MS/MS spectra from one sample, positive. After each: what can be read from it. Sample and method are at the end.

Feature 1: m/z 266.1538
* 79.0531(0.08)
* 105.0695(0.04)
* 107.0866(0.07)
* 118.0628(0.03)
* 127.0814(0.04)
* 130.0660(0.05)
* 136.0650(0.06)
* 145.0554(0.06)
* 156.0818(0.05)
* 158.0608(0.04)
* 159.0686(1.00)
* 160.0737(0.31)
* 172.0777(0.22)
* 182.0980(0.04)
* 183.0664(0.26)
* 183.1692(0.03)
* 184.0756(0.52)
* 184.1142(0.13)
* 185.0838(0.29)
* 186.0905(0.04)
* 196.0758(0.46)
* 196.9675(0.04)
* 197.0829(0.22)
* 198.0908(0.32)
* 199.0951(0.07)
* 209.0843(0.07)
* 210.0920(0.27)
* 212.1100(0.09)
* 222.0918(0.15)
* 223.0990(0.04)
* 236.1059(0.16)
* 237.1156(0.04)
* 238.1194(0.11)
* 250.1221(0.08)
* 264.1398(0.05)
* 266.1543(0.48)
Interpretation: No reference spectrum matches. Formula: undetermined. Precursor loses C4H8 to 210.0920, C5H8 to 198.0908. Eluted at 5.7 min.

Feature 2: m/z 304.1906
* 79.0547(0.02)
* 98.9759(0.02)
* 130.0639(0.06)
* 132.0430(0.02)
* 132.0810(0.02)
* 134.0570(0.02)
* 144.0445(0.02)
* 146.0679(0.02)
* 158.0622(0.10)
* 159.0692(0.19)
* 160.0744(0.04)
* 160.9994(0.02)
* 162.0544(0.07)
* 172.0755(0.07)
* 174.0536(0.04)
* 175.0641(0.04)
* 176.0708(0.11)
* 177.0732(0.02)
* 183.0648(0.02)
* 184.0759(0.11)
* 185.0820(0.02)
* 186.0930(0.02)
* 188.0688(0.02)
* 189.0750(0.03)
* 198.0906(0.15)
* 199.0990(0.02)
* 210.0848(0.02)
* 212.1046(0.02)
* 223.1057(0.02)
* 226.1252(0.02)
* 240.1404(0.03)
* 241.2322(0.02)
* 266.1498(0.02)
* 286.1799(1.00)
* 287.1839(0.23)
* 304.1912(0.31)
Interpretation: Best ion formula, uncertain: C18H26NO3+. A better scan would help confirm this. Eluted at 5.3 min.
Peak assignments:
- 162.0544 = C9H8NO2+ (loss of C9H18O)
- 172.0755 = C11H10NO+ (loss of C7H16O2)
- 176.0708 = C10H10NO2+ (loss of C8H16O)
- 286.1799 = C18H24NO2+ (loss of H2O)
- 304.1912 = precursor

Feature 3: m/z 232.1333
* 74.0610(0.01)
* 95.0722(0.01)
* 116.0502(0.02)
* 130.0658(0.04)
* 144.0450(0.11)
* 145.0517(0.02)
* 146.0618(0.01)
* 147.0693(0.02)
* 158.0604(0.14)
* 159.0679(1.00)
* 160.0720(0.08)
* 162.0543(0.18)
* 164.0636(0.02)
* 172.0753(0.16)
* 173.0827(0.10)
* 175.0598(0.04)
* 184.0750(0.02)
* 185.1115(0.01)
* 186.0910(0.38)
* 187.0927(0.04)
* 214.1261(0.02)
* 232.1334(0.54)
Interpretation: Tentatively 1-hydroxy-2-pentylquinolin-4-one, CCCCCc1cc(=O)c2ccccc2n1O (C14H17NO2, [M+H]+). Likely class: Quinolines and derivatives. Eluted at 4.5 min.
Peak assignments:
- 144.0450 = C9H6NO+ (loss of C5H12O)
- 158.0604 = C10H8NO+ (loss of C4H10O)
- 159.0679 = C10H9NO+•
- 162.0543 = C9H8NO2+ (loss of C5H10)
- 172.0753 = C11H10NO+ (loss of C3H8O)
- 186.0910 = C12H12NO+ (loss of C2H6O)
- 232.1334 = precursor
Candidates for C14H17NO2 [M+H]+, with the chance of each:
- 1-hydroxy-2-pentylquinolin-4-one, CCCCCc1cc(=O)c2ccccc2n1O (0.59)
- something else (0.41)

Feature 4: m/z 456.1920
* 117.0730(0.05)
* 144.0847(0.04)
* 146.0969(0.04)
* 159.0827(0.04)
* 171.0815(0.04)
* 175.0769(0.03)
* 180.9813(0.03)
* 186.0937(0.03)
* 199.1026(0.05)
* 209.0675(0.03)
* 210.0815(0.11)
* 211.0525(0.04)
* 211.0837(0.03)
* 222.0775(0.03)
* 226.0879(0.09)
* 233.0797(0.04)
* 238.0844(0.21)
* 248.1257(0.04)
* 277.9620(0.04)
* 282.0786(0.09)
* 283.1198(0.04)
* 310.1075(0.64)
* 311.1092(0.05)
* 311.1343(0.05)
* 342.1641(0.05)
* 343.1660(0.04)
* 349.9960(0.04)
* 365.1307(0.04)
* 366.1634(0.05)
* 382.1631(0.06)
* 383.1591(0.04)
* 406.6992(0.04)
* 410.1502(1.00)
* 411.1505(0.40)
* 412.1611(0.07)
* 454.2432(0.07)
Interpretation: Best ion formula, uncertain: C24H27FN3O5+. Eluted at 3.8 min.
Peak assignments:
- 226.0879 = C11H13FNO3+
- 238.0844 = C12H14O5+•
- 382.1631 = C22H24NO5+ (loss of C2H3FN2)
- 410.1502 = C22H21FN3O4+ (loss of C2H6O)

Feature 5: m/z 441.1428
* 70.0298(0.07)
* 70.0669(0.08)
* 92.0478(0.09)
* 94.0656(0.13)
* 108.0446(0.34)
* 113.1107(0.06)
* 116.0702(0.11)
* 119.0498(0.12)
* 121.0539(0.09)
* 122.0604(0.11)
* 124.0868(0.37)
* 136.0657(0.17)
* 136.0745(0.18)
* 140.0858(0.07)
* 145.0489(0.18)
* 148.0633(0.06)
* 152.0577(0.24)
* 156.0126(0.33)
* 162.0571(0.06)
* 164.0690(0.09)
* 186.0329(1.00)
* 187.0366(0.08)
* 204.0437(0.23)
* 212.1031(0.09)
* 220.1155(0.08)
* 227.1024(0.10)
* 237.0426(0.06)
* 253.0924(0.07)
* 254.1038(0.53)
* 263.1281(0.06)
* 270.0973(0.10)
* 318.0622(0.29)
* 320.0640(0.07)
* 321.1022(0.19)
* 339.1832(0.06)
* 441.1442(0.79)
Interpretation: [M+H]+ of C18H24N4O7S, probably Cc1cc(C)nc(NS(=O)(=O)c2ccc(NC3OC(CO)C(O)C(O)C3O)cc2)n1. Likely class: Benzene and substituted derivatives. Eluted at 2.2 min.
Peak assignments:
- 94.0656 = C6H8N+
- 108.0446 = C6H6NO+
- 116.0702 = C5H10NO2+
- 119.0498 = C8H7O+
- 122.0604 = C7H8NO+
- 124.0868 = C6H10N3+
- 136.0745 = C6H8N4+•
- 145.0489 = C6H9O4+
- 152.0577 = C7H8N2O2+•
- 212.1031 = C9H14N3O3+
- 220.1155 = C13H18NS+
- 227.1024 = C10H15N2O4+
- 237.0426 = C8H13O6S+
- 253.0924 = C10H13N4O4+ (loss of C8H12O3S)
- 270.0973 = C12H16NO6+ (loss of C6H9N3OS)
- 318.0622 = C10H14N4O6S+•
- 321.1022 = C14H17N4O3S+ (loss of C4H8O4)
- 441.1442 = precursor
Candidates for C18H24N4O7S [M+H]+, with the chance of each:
- Cc1cc(C)nc(NS(=O)(=O)c2ccc(NC3OC(CO)C(O)C(O)C3O)cc2)n1 (0.72)
- something else (0.28)

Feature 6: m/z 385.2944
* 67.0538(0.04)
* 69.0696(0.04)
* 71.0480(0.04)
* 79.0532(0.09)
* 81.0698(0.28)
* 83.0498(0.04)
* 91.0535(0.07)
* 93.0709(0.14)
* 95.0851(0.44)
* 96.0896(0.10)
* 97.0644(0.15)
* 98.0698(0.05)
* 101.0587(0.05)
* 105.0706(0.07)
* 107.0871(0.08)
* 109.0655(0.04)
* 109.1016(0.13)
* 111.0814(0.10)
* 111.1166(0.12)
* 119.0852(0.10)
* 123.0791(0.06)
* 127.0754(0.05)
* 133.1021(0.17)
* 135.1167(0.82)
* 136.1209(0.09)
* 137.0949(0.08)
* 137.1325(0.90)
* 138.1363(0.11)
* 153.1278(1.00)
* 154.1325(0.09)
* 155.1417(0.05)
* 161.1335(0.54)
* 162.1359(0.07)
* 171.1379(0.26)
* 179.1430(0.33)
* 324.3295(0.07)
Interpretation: Best ion formula, uncertain: C22H41O5+. Eluted at 7.2 min.
Peak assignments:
- 69.0696 = C5H9+
- 79.0532 = C6H7+
- 81.0698 = C6H9+
- 91.0535 = C7H7+
- 95.0851 = C7H11+
- 97.0644 = C6H9O+
- 101.0587 = C5H9O2+
- 105.0706 = C8H9+
- 109.0655 = C7H9O+
- 109.1016 = C8H13+
- 111.0814 = C7H11O+
- 111.1166 = C8H15+
- 119.0852 = C9H11+
- 127.0754 = C7H11O2+
- 133.1021 = C10H13+
- 135.1167 = C10H15+
- 137.1325 = C10H17+
- 153.1278 = C10H17O+
- 171.1379 = C10H19O2+
- 179.1430 = C12H19O+

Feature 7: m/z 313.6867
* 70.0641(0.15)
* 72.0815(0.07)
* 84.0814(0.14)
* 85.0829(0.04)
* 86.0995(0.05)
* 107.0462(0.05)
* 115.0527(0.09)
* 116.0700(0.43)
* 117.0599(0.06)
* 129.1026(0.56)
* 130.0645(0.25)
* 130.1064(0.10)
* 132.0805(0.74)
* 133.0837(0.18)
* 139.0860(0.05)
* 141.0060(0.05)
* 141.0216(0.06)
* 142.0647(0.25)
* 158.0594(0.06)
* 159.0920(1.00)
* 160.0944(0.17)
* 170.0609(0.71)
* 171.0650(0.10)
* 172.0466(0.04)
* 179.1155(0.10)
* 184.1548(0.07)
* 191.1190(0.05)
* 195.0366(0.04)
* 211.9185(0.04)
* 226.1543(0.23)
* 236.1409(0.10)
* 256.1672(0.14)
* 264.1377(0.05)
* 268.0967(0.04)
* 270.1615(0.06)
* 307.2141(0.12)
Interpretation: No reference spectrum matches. Formula: undetermined. By mass alone: 84.0814 C5H10N+. Eluted at 3.0 min.

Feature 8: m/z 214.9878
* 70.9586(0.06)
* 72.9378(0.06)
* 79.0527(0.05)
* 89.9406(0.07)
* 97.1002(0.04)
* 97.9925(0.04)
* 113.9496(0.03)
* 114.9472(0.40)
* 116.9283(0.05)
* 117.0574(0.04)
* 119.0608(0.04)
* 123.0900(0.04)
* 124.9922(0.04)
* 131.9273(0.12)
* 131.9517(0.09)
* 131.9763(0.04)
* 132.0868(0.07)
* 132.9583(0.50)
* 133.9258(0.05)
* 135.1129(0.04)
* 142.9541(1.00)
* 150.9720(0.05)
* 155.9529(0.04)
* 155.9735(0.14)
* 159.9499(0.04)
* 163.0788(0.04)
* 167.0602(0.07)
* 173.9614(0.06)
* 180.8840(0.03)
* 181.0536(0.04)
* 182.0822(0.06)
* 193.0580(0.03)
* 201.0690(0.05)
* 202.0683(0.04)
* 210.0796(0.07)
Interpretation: Likely inorganic or metal-containing ion. Eluted at 3.0 min.

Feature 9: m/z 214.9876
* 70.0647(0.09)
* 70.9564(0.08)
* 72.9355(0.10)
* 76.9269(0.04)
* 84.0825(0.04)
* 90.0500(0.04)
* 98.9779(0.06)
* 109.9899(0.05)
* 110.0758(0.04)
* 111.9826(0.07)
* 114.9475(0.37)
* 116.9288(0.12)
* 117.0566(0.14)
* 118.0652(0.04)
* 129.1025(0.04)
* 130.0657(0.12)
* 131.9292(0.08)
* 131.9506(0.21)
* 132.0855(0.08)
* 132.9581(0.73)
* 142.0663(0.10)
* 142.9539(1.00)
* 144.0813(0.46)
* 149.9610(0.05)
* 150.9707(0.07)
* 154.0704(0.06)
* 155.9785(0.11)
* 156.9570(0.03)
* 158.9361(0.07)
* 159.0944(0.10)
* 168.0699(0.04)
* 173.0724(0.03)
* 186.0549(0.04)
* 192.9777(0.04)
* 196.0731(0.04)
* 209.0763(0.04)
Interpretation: Likely inorganic or metal-containing ion. Eluted at 2.3 min.

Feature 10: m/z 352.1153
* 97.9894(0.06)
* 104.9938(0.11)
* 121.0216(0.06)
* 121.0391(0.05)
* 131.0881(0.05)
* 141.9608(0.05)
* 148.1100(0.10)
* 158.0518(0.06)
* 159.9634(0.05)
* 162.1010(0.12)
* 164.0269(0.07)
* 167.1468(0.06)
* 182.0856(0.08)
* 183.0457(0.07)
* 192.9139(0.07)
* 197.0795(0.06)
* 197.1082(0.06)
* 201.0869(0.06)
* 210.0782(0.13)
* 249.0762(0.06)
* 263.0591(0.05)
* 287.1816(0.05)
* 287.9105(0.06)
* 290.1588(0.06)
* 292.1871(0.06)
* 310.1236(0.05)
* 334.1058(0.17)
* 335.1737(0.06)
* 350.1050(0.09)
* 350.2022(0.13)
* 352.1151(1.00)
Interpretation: Ion formula C18H19NNaO5+; adduct and structure open. A better scan would help confirm this. Eluted at 4.6 min.

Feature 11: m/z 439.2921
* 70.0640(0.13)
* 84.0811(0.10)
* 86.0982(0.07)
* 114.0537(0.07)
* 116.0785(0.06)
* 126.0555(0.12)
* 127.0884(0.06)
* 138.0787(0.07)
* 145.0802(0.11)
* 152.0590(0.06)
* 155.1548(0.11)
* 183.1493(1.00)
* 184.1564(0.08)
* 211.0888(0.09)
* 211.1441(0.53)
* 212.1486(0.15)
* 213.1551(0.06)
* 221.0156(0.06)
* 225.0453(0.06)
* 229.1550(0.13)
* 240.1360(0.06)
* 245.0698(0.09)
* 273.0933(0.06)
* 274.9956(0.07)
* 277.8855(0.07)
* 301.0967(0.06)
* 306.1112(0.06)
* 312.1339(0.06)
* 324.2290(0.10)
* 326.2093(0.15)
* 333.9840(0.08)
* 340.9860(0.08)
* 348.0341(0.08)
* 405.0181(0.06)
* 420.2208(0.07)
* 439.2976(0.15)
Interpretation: Best ion formula, uncertain: C22H39N4O5+. A better scan would help confirm this. Eluted at 3.1 min.
Peak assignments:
- 84.0811 = C5H10N+
- 126.0555 = C6H8NO2+
- 155.1548 = C9H19N2+
- 183.1493 = C10H19N2O+
- 211.1441 = C11H19N2O2+
- 229.1550 = C11H21N2O3+

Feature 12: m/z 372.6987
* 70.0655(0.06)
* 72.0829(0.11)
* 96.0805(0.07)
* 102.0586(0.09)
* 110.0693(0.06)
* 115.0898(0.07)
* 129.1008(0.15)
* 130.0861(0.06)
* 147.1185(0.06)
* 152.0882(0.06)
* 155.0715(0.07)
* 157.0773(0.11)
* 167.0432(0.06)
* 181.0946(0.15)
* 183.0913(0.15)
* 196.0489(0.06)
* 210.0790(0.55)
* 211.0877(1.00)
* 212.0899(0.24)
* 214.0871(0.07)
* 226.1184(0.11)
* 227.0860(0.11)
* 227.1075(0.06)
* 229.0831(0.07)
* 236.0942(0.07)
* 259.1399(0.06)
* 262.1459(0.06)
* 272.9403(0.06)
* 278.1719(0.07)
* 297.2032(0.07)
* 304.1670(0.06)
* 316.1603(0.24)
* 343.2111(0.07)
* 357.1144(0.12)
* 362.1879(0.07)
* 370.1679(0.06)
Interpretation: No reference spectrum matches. Formula: undetermined. By mass alone: 130.0861 C6H12NO2+, 96.0805 C6H10N+, 70.0655 C4H8N+. Eluted at 2.1 min.

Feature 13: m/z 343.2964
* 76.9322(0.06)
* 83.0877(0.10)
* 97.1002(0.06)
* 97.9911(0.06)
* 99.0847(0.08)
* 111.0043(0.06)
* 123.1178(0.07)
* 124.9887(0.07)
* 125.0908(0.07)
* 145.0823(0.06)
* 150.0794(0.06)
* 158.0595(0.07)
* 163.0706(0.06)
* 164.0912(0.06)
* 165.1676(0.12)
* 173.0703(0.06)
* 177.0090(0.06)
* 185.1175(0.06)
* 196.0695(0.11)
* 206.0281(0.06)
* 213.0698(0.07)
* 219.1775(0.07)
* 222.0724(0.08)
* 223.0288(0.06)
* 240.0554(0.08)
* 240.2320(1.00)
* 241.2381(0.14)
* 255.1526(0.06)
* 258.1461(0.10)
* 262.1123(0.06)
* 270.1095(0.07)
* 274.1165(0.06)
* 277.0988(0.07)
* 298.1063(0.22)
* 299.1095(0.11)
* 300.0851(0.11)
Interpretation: Ion formula C19H39N2O3+; adduct and structure open. A better scan would help confirm this. Eluted at 5.3 min.

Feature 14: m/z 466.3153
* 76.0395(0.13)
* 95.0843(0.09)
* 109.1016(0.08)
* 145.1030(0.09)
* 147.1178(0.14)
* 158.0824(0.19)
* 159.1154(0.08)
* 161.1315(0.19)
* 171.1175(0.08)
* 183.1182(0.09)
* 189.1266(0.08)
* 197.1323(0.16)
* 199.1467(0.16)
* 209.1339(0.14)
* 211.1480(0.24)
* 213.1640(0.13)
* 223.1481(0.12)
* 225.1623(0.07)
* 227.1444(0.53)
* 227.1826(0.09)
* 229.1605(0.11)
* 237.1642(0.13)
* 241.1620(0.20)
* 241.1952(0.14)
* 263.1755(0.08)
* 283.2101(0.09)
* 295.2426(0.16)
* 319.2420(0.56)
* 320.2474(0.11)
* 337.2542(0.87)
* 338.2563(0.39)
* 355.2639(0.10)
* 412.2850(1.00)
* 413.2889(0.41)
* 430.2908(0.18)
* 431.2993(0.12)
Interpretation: Ion formula C26H44NO6+; adduct and structure open. A better scan would help confirm this. Eluted at 4.6 min.

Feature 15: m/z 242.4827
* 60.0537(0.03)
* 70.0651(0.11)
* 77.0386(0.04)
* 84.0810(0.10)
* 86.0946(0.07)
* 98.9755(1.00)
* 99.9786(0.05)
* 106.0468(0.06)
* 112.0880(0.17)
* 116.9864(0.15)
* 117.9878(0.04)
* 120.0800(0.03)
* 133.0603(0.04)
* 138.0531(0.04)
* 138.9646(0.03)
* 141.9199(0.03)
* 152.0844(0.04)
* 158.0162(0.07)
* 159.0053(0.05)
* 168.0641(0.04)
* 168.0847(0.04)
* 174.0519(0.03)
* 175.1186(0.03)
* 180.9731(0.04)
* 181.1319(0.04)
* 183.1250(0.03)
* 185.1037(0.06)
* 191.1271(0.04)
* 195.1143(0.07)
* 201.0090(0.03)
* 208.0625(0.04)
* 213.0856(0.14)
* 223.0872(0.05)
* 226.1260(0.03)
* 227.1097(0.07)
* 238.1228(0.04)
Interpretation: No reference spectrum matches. Formula: undetermined. Eluted at 2.2 min.

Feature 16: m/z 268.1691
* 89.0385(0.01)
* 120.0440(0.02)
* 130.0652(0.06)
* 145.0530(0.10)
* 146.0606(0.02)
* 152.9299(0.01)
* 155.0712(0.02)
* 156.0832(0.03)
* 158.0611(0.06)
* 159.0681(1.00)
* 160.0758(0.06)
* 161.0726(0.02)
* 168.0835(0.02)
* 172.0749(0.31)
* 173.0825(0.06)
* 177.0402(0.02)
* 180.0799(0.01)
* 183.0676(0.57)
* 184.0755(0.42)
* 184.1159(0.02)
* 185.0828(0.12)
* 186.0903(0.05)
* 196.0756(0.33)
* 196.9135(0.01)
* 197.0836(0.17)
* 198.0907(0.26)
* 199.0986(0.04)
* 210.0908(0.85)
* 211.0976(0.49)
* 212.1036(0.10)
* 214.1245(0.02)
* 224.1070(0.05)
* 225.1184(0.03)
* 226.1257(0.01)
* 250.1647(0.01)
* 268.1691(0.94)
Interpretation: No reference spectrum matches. Tentative formulas, best first: C18H22NO+ (75% of fragment height). The first would be C18H21NO as [M+H]+. Under C18H22NO+: main product ions: 224.1070 C15H14NO+, 210.0908 C14H12NO+, 198.0907 C13H12NO+, 196.0756 C13H10NO+, 186.0903 C12H12NO+, 184.0755 C12H10NO+, 172.0749 C11H10NO+, 160.0758 C10H10NO+, 130.0652 C9H8N+. Eluted at 5.8 min.

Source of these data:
Sample origin: Pseudomonas aeruginosa
Instrument: impact
Study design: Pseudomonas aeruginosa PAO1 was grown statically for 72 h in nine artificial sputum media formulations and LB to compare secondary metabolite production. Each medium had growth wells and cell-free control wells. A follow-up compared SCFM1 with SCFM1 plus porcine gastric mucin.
Run details: setting: static 24-well plate, 37 C; strain: PAO1; porcine gastric mucin % w/v: 0.5; time: 72 h; medium: Winstanley artificial sputum medium
Dataset: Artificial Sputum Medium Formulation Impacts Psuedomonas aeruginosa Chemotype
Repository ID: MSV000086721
